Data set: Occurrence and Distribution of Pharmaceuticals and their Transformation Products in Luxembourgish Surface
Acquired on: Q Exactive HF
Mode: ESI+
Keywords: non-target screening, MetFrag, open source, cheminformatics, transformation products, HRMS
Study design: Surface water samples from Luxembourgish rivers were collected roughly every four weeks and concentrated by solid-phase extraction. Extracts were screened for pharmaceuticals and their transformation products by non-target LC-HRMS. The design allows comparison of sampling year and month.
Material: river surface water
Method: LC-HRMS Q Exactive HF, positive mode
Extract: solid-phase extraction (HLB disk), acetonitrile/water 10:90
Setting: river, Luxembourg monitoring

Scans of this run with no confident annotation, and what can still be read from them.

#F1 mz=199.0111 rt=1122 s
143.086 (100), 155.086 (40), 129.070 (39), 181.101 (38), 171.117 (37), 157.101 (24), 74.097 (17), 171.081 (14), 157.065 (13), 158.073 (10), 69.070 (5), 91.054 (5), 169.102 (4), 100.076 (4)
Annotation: Likely nickel adduct ion: NiC4H13O5+. This scan alone may not settle the call. Confidence 0.72.

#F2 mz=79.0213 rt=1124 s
79.021 (100, precursor), 63.998 (64), 61.011 (22, C2H5S+ loss of H2O), 62.019 (5), 62.990 (2)
Annotation: [M+H]+ of C2H6OS: Dimethyl sulfoxide, C[S+](C)[O-]. Confidence 0.90.
Chance of each structure for C2H6OS [M+H]+: Dimethyl sulfoxide, C[S+](C)[O-]: 0.90; something else: 0.10

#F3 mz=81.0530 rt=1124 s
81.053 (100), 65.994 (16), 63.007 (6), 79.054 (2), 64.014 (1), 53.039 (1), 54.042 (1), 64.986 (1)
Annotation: Best ion formula, uncertain: C5H6N+. What was isolated is the M+1 isotope of that ion.

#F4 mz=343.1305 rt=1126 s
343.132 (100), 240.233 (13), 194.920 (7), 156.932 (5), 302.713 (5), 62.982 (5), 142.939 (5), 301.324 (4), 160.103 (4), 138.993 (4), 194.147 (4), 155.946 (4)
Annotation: Ion formula C18H24KO4+; adduct and structure open. Another ion of the same compound would help confirm this.

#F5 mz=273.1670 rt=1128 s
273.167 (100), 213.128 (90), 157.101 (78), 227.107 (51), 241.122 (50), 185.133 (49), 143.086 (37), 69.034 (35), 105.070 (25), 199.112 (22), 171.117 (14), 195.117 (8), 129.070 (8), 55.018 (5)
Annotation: By mass alone: 171.117 C13H15+, 157.101 C12H13+, 143.086 C11H11+, 129.070 C10H9+, 105.070 C8H9+, 55.018 C3H3O+. No formula scored well. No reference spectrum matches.

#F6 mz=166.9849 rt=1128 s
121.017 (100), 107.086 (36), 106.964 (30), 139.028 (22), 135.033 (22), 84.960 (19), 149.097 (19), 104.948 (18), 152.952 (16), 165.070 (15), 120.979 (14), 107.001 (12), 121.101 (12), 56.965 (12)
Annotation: Likely inorganic or metal-containing ion. This scan alone may not settle the call. Confidence 0.78.

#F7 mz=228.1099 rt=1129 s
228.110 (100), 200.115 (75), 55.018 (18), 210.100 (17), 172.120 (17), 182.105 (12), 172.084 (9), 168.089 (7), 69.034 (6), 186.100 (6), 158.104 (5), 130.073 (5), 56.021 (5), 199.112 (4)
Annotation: Ion formula C15H15O2+; adduct and structure open. What was isolated is the M+1 isotope of that ion.

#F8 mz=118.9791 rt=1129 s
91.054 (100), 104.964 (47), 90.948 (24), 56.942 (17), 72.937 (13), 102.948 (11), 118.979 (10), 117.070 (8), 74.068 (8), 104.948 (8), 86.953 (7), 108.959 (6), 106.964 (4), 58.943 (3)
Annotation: Precursor loses C2H4 to 90.948, C2H6O to 72.937. No formula scored well. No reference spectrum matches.

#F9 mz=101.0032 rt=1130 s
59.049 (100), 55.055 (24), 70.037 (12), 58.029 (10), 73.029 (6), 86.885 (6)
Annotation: Ion formula C2H6NaOS+; adduct and structure open. Another ion of the same compound would help confirm this.

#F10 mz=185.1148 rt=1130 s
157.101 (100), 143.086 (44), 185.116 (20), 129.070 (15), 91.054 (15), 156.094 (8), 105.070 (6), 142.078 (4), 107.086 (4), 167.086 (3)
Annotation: No formula scored well. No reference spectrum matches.

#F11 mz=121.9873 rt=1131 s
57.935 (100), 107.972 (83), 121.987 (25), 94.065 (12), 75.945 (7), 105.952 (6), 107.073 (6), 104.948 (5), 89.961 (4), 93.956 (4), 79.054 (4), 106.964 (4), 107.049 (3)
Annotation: Likely inorganic or metal-containing ion. Confidence 0.80.

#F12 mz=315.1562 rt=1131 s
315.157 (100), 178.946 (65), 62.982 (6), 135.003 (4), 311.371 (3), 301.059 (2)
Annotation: Best ion formula, uncertain: C17H24NaO4+. This scan alone may not settle the call.

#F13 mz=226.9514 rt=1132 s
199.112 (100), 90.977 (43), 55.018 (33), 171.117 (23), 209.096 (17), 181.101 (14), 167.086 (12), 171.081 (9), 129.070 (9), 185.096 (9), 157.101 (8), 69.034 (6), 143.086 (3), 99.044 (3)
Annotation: Likely salt cluster ion: C3HO4F3Na3+. This scan alone may not settle the call. Confidence 0.95.

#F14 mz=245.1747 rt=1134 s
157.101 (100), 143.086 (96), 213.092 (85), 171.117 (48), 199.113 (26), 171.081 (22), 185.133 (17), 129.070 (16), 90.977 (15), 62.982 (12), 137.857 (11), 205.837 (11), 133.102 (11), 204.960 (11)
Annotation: Best ion formula, uncertain: C13H25O4+. This scan alone may not settle the call.

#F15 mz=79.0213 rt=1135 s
79.021 (100, precursor), 63.998 (62), 61.011 (21, C2H5S+ loss of H2O), 62.019 (5), 62.990 (2)
Annotation: [M+H]+ of C2H6OS: Dimethyl sulfoxide, C[S+](C)[O-]. Confidence 0.90.
Chance of each structure for C2H6OS [M+H]+: Dimethyl sulfoxide, C[S+](C)[O-]: 0.90; something else: 0.10

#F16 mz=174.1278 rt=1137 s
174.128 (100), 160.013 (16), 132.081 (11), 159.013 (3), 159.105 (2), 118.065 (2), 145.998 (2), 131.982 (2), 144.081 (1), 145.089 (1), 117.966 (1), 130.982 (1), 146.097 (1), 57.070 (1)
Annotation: Likely formula C12H15N ([M+H]+, ion C12H16N+).

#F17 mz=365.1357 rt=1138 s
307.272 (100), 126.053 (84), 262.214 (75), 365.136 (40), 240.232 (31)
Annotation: Best ion formula, uncertain: C20H22NaO5+. Another ion of the same compound would help confirm this. Some main peaks are unassigned, so the spectrum may be mixed.

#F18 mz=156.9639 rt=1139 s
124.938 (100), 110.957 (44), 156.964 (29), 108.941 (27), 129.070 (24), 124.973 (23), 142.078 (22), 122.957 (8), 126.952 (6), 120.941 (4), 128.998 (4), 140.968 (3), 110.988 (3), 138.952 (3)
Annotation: Likely inorganic or metal-containing ion. Confidence 0.80.

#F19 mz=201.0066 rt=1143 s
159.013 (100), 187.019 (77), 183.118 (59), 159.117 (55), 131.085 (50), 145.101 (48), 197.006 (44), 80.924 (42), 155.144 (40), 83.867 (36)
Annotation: Best ion formula, uncertain: C7H6ClN2O3+.

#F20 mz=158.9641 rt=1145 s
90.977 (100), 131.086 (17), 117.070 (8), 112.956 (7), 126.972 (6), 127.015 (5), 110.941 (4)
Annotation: Likely inorganic or metal-containing ion. Confidence 0.80.

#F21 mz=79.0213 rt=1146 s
79.021 (100, precursor), 63.998 (64), 61.011 (22, C2H5S+ loss of H2O), 62.019 (5), 62.990 (2)
Annotation: [M+H]+ of C2H6OS: Dimethyl sulfoxide, C[S+](C)[O-]. Confidence 0.90.
Chance of each structure for C2H6OS [M+H]+: Dimethyl sulfoxide, C[S+](C)[O-]: 0.90; something else: 0.10

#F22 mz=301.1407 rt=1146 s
301.142 (100, precursor), 245.078 (13, C12H14NaO4+ loss of C4H8), 171.005 (4), 189.016 (3, C8H6NaO4+), 62.982 (2), 114.967 (2), 147.116 (2, C11H15+), 261.791 (2), 191.179 (2), 273.167 (2), 210.796 (2), 126.950 (2), 202.136 (1, C14H18O+•), 95.086 (1, C7H11+)
Annotation: Likely formula C16H22O4 ([M+Na]+, ion C16H22NaO4+). Confidence 0.86.
Chance of each structure for C16H22O4 [M+Na]+: Dibutyl phthalate, CCCCOC(=O)c1ccccc1C(=O)OCCCC: 0.39; Di-tert-butyl phthalate, CC(C)(C)OC(=O)c1ccccc1C(=O)OC(C)(C)C: 0.18; Diisobutyl phthalate, CC(C)COC(=O)c1ccccc1C(=O)OCC(C)C: 0.16; something else: 0.27

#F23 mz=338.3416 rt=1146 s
97.101 (100, C7H13+), 83.086 (100, C6H11+), 338.342 (57, precursor), 57.070 (55, C4H9+), 69.070 (51, C5H9+), 111.117 (49, C8H15+), 71.086 (48, C5H11+), 81.070 (47, C6H9+), 135.117 (47, C10H15+), 95.086 (44, C7H11+), 303.304 (41, C22H39+ loss of H2O + NH3), 149.133 (40, C11H17+), 109.101 (39, C8H13+), 114.092 (37, C6H12NO+)
Annotation: Likely formula C22H43NO ([M+H]+, ion C22H44NO+). Class: Fatty Acyls. Confidence 0.95.

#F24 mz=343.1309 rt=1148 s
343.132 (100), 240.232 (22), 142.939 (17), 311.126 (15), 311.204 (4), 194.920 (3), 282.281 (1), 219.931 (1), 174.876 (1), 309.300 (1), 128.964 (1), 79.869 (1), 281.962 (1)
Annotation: Best ion formula, uncertain: C21H20NaO3+. Another ion of the same compound would help confirm this.

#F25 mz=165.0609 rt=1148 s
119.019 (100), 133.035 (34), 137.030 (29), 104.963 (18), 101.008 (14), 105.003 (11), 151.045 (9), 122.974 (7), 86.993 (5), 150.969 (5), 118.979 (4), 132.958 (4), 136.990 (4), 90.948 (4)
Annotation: Likely magnesium adduct ion: MgC4H13O5+. This scan alone may not settle the call. Confidence 0.78.

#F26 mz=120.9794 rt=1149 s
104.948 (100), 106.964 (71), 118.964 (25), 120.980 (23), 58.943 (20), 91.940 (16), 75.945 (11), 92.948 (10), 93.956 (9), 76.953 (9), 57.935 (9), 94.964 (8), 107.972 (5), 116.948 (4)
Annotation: Likely inorganic or metal-containing ion. Confidence 0.80.

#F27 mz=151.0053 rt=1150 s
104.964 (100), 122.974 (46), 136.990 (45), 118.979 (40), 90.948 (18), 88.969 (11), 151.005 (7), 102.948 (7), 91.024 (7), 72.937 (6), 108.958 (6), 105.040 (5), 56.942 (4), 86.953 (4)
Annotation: Likely iron adduct ion: FeC3H11O3+. Confidence 0.97.

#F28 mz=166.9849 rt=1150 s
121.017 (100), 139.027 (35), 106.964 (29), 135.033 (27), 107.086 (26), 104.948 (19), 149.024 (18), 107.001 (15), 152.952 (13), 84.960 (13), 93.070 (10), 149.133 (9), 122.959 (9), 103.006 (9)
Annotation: Likely inorganic or metal-containing ion. This scan alone may not settle the call. Confidence 0.78.

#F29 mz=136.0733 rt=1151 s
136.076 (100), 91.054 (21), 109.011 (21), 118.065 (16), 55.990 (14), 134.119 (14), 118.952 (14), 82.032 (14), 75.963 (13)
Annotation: Best ion formula, uncertain: C6H11NNaO+. Another ion of the same compound would help confirm this.
